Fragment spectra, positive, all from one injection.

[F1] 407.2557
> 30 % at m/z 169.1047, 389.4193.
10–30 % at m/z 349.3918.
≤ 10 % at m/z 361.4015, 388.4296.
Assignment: Tentative composition C20H40O6P+. This scan alone may not settle the call. Some main peaks are unassigned, so the spectrum may be mixed. Eluted at 17.8 min.

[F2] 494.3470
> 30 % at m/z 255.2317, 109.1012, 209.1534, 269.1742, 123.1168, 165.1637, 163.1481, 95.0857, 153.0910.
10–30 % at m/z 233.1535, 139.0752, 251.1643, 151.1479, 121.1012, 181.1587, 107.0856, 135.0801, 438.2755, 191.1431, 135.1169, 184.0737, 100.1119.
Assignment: Ranked ion formulas (unconfirmed): C28H48NO6+ (score 0.60, explains 96%). Assuming C28H48NO6+: fragments: 269.1742 C15H25O4+, 255.2317 C16H31O2+, 251.1643 C15H23O3+, 233.1535 C15H21O2+, 209.1534 C13H21O2+, 191.1431 C13H19O+, 181.1587 C12H21O+, 165.1637 C12H21+, 163.1481 C12H19+, 153.0910 C9H13O2+, 151.1479 C11H19+, 139.0752 C8H11O2+, 135.1169 C10H15+, 135.0801 C9H11O+, 123.1168 C9H15+, 121.1012 C9H13+, 109.1012 C8H13+, 107.0856 C8H11+, 100.1119 C6H14N+, 95.0857 C7H11+. Eluted at 21.7 min.

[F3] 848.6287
> 30 % at m/z 133.0858 [C6H13O3+].
10–30 % at m/z 177.1118 [C8H17O4+], 117.0909 [C6H13O2+].
≤ 10 % at m/z 97.1012 [C7H13+], 131.0701 [C6H11O3+], 111.1168 [C8H15+].
Assignment: Likely formula C42H86O15 ([M+NH4]+, ion C42H90NO15+). Likely class: Organooxygen compounds. Eluted at 21.9 min.
Structure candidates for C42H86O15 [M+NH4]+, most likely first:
  0.48 CCCCCCCCCCCCCCOCCOCCOCCOCCOCCOCCOCCOCCOCCOCCOCCOCCOCCOCCO
  0.52 other

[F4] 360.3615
> 30 % at m/z 360.3622 [C25H46N+ (precursor)].
10–30 % at m/z 268.2999 [C18H38N+ (C7H8 lost)], 91.0543 [C7H7+].
Assignment: Tentatively Cetalkonium, CCCCCCCCCCCCCCCC[N+](C)(C)Cc1ccccc1 or a related isomer (C25H46N, [M]+). Likely class: Benzene and substituted derivatives. Eluted at 24.1 min.
Structure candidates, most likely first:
  0.60 Cetalkonium, CCCCCCCCCCCCCCCC[N+](C)(C)Cc1ccccc1 as [M]+
  0.04 N-benzyl-7-methyl-N-(7-methyloctyl)octan-1-amine, CC(C)CCCCCCN(CCCCCCC(C)C)Cc1ccccc1 as [M+H]+
  0.36 other

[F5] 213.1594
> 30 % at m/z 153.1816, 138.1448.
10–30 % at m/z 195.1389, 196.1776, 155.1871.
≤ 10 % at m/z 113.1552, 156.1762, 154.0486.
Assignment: Tentative composition C11H21N2O2+. Some main peaks are unassigned, so the spectrum may be mixed. Eluted at 25.5 min.

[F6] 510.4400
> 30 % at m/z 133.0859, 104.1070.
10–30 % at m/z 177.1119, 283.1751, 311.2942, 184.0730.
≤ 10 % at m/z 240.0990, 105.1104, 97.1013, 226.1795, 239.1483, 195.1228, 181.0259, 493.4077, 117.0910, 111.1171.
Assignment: Fragments with one fitting formula: 104.1070 C5H14NO+, 97.1013 C7H13+. Eluted at 26.8 min.

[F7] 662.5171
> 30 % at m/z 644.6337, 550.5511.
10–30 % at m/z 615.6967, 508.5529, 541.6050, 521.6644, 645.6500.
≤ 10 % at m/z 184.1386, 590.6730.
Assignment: Reads as inorganic or metal-containing ion. Eluted at 27.3 min.

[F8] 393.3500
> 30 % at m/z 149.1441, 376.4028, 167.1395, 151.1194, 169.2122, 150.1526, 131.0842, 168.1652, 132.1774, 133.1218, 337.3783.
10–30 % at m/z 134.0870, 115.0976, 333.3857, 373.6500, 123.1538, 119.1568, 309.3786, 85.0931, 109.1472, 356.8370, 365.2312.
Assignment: Fragments with one fitting formula: 133.1218 C7H17O2+, 115.0976 C4H11N4+. Eluted at 27.9 min.

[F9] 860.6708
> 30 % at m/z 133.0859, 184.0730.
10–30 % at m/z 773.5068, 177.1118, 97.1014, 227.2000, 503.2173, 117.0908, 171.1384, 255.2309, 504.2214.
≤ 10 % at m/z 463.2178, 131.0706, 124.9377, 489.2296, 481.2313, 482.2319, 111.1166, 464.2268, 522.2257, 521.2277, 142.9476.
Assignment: Fragments with one fitting formula: 171.1384 C10H19O2+, 131.0706 C6H11O3+, 111.1166 C8H15+, 97.1014 C7H13+. Eluted at 32.3 min.

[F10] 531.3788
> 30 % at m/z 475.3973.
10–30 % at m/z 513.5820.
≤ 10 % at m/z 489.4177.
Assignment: Ranked ion formulas (unconfirmed): C29H56O6P+ (score 0.10, explains 38%). Eluted at 35.2 min.

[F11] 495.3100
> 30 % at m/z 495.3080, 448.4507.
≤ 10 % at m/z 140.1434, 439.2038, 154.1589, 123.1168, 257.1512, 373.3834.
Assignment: Fragments with one fitting formula: 154.1589 C10H20N+, 140.1434 C9H18N+. Eluted at 35.4 min.

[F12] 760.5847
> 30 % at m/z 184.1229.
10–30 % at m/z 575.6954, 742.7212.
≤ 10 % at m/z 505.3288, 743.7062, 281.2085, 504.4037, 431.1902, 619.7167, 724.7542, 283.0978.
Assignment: Tentative composition C42H83NO8P+. Eluted at 36.2 min.

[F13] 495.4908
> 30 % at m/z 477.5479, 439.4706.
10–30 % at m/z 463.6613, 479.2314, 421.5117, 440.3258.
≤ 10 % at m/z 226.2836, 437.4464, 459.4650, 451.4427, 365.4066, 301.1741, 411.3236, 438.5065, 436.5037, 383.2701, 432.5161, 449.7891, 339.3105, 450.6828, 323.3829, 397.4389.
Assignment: Composition C31H63N2O2+; not identified further. This scan alone may not settle the call. Eluted at 39.9 min.

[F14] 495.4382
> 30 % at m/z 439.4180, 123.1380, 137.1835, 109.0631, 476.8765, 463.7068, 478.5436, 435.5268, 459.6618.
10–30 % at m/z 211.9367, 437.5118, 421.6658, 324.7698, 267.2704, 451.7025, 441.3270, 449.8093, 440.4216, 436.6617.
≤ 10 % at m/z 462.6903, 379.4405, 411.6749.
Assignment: Composition C31H59O4+; not identified further. This scan alone may not settle the call. Some main peaks are unassigned, so the spectrum may be mixed. Eluted at 41.1 min.

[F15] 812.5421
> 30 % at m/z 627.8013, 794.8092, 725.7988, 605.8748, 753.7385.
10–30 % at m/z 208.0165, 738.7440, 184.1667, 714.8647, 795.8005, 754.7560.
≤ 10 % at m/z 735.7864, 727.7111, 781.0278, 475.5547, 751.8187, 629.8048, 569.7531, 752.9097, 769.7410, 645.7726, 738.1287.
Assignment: Tentative composition C44H79NO10P+. Eluted at 41.8 min.

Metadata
Organism: Homo sapiens
Instrument: LTQ Orbitrap Velos
Treatment: mock infection
Time: 0 h
Material: primary human airway epithelial cells
Method: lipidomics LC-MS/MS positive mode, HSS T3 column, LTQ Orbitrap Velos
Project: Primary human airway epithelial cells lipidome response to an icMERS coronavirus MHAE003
